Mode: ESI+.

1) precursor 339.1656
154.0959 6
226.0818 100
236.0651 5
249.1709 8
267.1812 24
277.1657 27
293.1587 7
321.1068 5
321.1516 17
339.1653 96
Ion formula probably C15H23N4O5+. This spectrum alone may not be enough to confirm it. (p = 0.63). Retention 2.7 min.
Peak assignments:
  m/z 226.0818 C9H12N3O4+
  m/z 249.1709 C13H21N4O+ (loss of C2H2O4)
  m/z 267.1812 C13H23N4O2+ (loss of C2O3)
  m/z 277.1657 C14H21N4O2+ (loss of CH2O3)
  m/z 339.1653 precursor

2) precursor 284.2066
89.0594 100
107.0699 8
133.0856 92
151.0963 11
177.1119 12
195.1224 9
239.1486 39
[M+NH4]+ of C12H26O6; best candidate, uncertain: 3,6,9,12,15-Pentaoxaheptadecan-1-ol, CCOCCOCCOCCOCCOCCO. Likely class: Organooxygen compounds. (p = 0.54). Retention 2.8 min.
Candidates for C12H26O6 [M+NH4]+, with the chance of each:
  0.54 3,6,9,12,15-Pentaoxaheptadecan-1-ol, CCOCCOCCOCCOCCOCCO
  0.46 none of these
Peak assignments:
  m/z 89.0594 C4H9O2+
  m/z 107.0699 C4H11O3+
  m/z 133.0856 C6H13O3+
  m/z 151.0963 C6H15O4+
  m/z 195.1224 C8H19O5+ (loss of C4H11NO)
  m/z 239.1486 C10H23O6+ (loss of C2H7N)

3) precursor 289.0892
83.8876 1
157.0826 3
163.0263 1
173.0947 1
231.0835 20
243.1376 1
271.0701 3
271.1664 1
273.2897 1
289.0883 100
Ion formula probably C10H18NaO8+. A better scan would help confirm this. (p = 0.85). Retention 2.8 min.
Peak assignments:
  m/z 157.0826 C6H14NaO3+
  m/z 231.0835 C8H16NaO6+ (loss of C2H2O2)
  m/z 289.0883 precursor

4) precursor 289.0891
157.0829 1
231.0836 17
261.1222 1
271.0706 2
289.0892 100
Ion formula probably C10H18NaO8+. (p = 0.81). Retention 2.9 min.
Candidates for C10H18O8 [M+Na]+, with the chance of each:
  0.12 COCC1OC(OC)C(OCC(=O)O)C(O)C1O
  0.04 COCC1OC(OC)C(O)C(OCC(=O)O)C1O
  0.84 none of these
Peak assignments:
  m/z 157.0829 C6H14NaO3+
  m/z 231.0836 C8H16NaO6+ (loss of C2H2O2)
  m/z 289.0892 precursor

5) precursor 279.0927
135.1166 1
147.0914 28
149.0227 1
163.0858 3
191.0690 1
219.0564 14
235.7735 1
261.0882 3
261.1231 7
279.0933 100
Ion formula probably C18H16OP+. This spectrum alone may not be enough to confirm it. Retention 3.1 min.

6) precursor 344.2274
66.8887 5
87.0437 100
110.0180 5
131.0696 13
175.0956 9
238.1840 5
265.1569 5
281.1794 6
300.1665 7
[M+NH4]+ of C14H30O8, probably heptaethylene glycol, OCCOCCOCCOCCOCCOCCOCCO. A better scan would help confirm this. (p = 0.88). Retention 3.1 min.
Candidates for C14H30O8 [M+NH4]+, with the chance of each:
  0.88 heptaethylene glycol, OCCOCCOCCOCCOCCOCCOCCO
  0.12 none of these
Peak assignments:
  m/z 87.0437 C4H7O2+
  m/z 131.0696 C6H11O3+
  m/z 175.0956 C8H15O4+

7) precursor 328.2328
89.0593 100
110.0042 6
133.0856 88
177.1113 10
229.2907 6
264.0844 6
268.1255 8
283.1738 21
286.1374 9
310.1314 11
Ion C14H34NO7+, likely [M+NH4]+ of C14H30O7; structure open. A better scan would help confirm this. (p = 0.82). Retention 3.2 min.
Candidates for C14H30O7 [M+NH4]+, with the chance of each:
  0.31 CCOCCOCCOCCOCCOCCOCCO
  0.03 CCC(O)COCCOCCOCCOCCOCCO
  0.66 none of these
Peak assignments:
  m/z 89.0593 C4H9O2+
  m/z 133.0856 C6H13O3+
  m/z 177.1113 C8H17O4+
  m/z 283.1738 C12H27O7+ (loss of C2H7N)

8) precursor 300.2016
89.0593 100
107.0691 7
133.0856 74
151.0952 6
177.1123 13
[M+NH4]+ of C12H26O7, probably Hexaethylene glycol, OCCOCCOCCOCCOCCOCCO. A better scan would help confirm this. (p = 0.83). Retention 3.4 min.
Candidates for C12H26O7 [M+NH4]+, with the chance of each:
  0.83 Hexaethylene glycol, OCCOCCOCCOCCOCCOCCO
  0.17 none of these
Peak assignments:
  m/z 89.0593 C4H9O2+ (piece *CCOCCO)
  m/z 107.0691 C4H11O3+ (piece *OCCOCCO)
  m/z 133.0856 C6H13O3+ (piece *CCOCCOCCO)
  m/z 151.0952 C6H15O4+ (piece *OCCOCCOCCO)

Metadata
Source given for the study: environmental samples
Instrument: Q Exactive
Study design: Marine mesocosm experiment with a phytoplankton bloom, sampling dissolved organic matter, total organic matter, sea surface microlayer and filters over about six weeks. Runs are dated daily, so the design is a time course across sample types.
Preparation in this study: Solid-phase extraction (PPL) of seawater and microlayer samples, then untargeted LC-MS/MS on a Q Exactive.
Sample: material: sea surface microlayer; extract: solid-phase extraction (PPL); setting: seaspray mesocosm
Project: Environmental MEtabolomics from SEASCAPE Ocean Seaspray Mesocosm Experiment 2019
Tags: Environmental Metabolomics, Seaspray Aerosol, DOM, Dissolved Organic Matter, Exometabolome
